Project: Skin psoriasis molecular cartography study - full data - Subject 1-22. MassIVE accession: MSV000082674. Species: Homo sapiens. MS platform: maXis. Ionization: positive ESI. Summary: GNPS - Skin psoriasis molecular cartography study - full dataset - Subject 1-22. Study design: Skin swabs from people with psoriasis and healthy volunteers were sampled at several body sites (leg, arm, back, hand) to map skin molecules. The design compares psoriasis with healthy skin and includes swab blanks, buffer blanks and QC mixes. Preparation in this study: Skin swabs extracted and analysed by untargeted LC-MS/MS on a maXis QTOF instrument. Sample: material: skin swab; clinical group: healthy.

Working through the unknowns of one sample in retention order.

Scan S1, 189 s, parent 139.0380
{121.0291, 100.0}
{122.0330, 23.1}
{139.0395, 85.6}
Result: [M+H]+ of C7H6O3; best candidate, uncertain: Salicylic acid, O=C(O)c1ccccc1O.
Assigned peaks: m/z 121.0291 C7H5O2+ loss of H2O | m/z 139.0395 precursor
Chance of each structure for C7H6O3 [M+H]+: Salicylic acid, O=C(O)c1ccccc1O: 0.57 | 4-oxocyclohexa-1,5-diene-1-carboxylic acid, O=C1C=CC(C(=O)O)=CC1: 0.04 | other: 0.39

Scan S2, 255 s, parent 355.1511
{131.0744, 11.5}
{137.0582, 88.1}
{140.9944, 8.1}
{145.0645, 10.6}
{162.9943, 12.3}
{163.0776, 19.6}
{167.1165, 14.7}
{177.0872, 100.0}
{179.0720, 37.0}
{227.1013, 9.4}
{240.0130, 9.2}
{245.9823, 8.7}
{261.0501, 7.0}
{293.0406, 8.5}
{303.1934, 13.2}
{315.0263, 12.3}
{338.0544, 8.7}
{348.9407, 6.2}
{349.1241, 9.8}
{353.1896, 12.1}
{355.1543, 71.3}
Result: Tentative composition C21H23O5+. A better scan would help confirm this. Much of the strong signal is not assigned to this ion.

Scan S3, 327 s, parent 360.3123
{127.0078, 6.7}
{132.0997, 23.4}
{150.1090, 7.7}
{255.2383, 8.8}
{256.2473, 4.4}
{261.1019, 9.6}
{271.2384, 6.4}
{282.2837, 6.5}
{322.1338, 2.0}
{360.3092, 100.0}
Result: Ion formula C20H42NO4+; adduct and structure open. A better scan would help confirm this.

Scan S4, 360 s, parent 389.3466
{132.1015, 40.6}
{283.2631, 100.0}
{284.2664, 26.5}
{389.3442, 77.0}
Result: Tentative composition C22H46NO4+. The selected precursor is its M+1 isotope peak.

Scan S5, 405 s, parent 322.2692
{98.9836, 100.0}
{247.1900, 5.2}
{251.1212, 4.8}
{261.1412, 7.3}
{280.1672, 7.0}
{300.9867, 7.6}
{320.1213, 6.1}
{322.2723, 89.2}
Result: Tentative composition C18H37NNaO2+. Another ion of the same compound would help confirm this.

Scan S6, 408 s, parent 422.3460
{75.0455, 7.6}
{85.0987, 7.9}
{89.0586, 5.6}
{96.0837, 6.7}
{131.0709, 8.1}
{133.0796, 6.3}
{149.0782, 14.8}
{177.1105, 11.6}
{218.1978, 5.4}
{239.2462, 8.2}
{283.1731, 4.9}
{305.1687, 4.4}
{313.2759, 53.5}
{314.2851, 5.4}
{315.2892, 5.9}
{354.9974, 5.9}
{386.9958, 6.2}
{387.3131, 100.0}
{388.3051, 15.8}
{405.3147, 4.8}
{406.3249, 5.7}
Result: Tentative composition C22H48NO6+. Likely class: Glycerolipids.
Assigned peaks: m/z 131.0709 C6H11O3+ | m/z 313.2759 C19H37O3+ | m/z 315.2892 C19H39O3+ | m/z 387.3131 C22H43O5+ loss of H2O + NH3 | m/z 388.3051 C21H42NO5+ loss of CH6O
Chance of each structure for C22H44O6 [M+NH4]+: [3-(2,3-dihydroxypropoxy)-2-hydroxypropyl] hexadecanoate, CCCCCCCCCCCCCCCC(=O)OCC(O)COCC(O)CO: 0.09 | CCCCCCCCCCCCCCCC(=O)OC(CO)COCC(O)CO (in silico): 0.03 | other: 0.88

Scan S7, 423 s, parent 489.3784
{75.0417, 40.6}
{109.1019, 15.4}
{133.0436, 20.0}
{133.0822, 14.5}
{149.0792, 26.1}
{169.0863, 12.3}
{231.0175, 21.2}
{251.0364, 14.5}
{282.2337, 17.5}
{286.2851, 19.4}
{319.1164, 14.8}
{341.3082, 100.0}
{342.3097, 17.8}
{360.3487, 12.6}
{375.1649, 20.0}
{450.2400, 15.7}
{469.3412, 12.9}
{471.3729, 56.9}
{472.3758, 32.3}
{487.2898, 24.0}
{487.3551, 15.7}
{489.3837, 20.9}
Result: Tentative composition C27H53O7+.

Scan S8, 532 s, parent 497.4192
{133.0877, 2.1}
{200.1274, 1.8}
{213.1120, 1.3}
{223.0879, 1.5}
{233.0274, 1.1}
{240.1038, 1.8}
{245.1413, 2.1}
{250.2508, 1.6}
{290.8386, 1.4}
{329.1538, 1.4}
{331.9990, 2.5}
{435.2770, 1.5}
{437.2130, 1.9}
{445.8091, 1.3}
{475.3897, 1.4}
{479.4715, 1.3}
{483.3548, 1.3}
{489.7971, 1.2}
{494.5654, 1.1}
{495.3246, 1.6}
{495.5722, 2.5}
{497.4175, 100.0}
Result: Tentative composition C30H57O5+. Another ion of the same compound would help confirm this.

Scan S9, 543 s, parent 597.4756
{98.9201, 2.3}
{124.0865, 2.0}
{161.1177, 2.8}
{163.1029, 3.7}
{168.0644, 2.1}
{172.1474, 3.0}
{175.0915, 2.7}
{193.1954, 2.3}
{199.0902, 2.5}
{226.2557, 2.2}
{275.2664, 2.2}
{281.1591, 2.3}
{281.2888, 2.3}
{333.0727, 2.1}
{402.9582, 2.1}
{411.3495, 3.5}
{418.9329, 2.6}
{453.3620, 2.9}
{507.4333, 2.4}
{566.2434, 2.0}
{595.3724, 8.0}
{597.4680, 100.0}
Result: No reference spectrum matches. Formula: undetermined. By mass alone: 161.1177 C8H17O3+.
